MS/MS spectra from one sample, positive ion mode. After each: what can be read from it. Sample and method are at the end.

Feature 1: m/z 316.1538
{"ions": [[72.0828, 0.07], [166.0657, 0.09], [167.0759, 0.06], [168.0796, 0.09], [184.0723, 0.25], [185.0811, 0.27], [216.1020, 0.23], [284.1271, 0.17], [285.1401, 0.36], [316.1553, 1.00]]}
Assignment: Losses from the precursor: CH4O to 284.1271. Formula: undetermined. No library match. RT = 362 s

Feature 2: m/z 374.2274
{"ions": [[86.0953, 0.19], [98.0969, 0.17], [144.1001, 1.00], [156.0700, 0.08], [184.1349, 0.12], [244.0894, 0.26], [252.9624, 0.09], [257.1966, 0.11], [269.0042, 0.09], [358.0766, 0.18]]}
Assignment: Low-mass fragments fit 98.0969 C6H12N+, 86.0953 C5H12N+. Possible markers: 86.0953 (leucine or isoleucine immonium). Formula: undetermined. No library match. RT = 362 s

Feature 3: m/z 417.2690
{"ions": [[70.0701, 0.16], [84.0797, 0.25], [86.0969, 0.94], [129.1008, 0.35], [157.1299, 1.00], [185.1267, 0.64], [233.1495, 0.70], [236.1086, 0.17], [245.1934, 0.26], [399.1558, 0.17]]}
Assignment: Ion formula probably C19H37N4O6+. RT = 362 s

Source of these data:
Source given for the study: vinegar
Acquired on: Agilent 5977B,  TripleTOF5600
Material: commercial vinegar
Study: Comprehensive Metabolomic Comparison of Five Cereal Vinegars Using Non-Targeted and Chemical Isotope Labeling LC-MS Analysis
